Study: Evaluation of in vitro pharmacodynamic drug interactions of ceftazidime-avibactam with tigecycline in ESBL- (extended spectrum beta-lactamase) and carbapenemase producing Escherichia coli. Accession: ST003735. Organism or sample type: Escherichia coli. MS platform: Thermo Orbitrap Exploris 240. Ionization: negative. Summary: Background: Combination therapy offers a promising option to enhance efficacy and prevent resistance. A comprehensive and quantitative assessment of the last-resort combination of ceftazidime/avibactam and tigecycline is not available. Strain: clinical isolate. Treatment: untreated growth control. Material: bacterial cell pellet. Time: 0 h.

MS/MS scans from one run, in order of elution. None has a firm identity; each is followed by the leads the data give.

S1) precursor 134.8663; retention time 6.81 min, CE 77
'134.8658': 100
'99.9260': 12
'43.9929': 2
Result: Reads as inorganic or metal-containing ion. A better scan would help confirm this. Confidence 0.78. The spectrum may be mixed.

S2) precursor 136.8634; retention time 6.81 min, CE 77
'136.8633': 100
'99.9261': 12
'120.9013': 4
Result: Reads as inorganic or metal-containing ion. A better scan would help confirm this. Confidence 0.69. The spectrum may be mixed.

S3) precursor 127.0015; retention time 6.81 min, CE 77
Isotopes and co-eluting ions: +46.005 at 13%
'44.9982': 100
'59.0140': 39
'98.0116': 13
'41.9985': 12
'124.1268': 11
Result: Probably not a sample metabolite as such: salt cluster ion, C3H4O4Na-. Confidence 0.97.

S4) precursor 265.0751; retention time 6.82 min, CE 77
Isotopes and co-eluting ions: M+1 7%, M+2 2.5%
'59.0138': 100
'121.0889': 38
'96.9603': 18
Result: Ion C10H17O6S-, likely [M-H]- of C10H18O6S; structure open. A better scan would help confirm this. Confidence 0.73.
Peak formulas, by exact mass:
96.9603 HO4S- (C10H16O2 lost)
59.0138 C2H3O2-

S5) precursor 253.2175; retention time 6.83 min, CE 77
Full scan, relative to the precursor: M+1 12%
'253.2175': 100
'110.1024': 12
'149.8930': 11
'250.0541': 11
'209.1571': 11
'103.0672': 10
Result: Ion C16H29O2-, likely [M-H]- of C16H30O2; structure open.

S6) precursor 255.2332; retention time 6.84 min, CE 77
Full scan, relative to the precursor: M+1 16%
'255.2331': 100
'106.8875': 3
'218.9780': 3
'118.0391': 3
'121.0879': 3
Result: The ion is C16H31O2-.

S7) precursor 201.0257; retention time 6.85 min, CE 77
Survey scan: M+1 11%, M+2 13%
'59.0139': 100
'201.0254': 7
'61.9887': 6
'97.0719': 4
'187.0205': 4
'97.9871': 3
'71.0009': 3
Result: Ranked ion formulas (unconfirmed): C5H13O4S2- (score 0.09, explains 50%).

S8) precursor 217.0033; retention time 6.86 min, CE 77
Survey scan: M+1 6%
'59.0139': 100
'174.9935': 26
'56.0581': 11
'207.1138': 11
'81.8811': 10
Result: Ranked ion formulas (unconfirmed): C4H11O6P2- (score 0.09, explains 61%). Losses from the precursor: C2H2O to 174.9935.

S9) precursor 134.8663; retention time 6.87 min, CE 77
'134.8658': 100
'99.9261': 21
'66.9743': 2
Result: Reads as inorganic or metal-containing ion. A better scan would help confirm this. Confidence 0.78. The spectrum may be mixed.

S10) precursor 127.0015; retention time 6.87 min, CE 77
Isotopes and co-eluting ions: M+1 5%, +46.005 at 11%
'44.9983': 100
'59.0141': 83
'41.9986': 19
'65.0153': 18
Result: Probably not a sample metabolite as such: salt cluster ion, C3H4O4Na-. Confidence 0.97.

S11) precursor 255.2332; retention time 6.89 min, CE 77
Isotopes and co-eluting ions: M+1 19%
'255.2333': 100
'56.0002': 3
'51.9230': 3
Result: Tentative composition C16H31O2-. A better scan would help confirm this.

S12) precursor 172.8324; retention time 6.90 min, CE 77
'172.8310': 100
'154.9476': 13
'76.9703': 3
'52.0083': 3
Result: Reads as inorganic or metal-containing ion. A better scan would help confirm this. Confidence 0.78.

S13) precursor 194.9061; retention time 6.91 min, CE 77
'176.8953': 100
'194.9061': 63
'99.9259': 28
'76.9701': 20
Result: Reads as inorganic or metal-containing ion. Confidence 0.80.

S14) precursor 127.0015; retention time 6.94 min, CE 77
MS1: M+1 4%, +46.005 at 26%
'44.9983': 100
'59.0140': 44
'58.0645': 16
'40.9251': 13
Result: Probably not a sample metabolite as such: salt cluster ion, C3H4O4Na-. Confidence 0.96.

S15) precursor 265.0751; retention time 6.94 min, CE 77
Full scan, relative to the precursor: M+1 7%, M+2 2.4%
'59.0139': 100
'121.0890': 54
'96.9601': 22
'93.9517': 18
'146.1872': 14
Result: Tentative composition C10H17O6S-. A better scan would help confirm this. Confidence 0.78.
Peak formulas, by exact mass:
96.9601 HO4S- (C10H16O2 lost)
59.0139 C2H3O2-

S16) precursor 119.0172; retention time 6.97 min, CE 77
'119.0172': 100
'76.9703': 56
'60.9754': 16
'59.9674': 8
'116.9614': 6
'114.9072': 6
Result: Tentative composition C4H7O2S-. Confidence 0.51. The spectrum may be mixed.
Peak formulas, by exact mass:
119.0172 C4H7O2S- (precursor)
76.9703 CHO2S- (C3H6 lost)
60.9754 CHOS- (C3H6O lost)

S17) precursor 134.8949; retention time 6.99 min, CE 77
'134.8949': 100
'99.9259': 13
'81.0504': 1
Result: Reads as inorganic or metal-containing ion. A better scan would help confirm this. Confidence 0.78.

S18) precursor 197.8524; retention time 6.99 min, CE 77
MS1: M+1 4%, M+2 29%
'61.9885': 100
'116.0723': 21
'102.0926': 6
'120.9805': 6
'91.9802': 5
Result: No confident match or formula.

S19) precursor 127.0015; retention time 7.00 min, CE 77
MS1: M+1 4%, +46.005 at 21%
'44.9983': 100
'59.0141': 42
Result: Probably not a sample metabolite as such: salt cluster ion, C3H4O4Na-. Confidence 0.97.

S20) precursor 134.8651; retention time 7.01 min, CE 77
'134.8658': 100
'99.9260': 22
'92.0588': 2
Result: Reads as inorganic or metal-containing ion. A better scan would help confirm this. Confidence 0.78. The spectrum may be mixed.

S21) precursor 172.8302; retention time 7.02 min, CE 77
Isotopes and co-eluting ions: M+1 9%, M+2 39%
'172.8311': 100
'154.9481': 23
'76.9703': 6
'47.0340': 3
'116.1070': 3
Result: Reads as inorganic or metal-containing ion. Confidence 0.65.

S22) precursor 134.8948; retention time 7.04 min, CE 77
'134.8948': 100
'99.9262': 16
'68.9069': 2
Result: Reads as inorganic or metal-containing ion. A better scan would help confirm this. Confidence 0.78. The spectrum may be mixed.
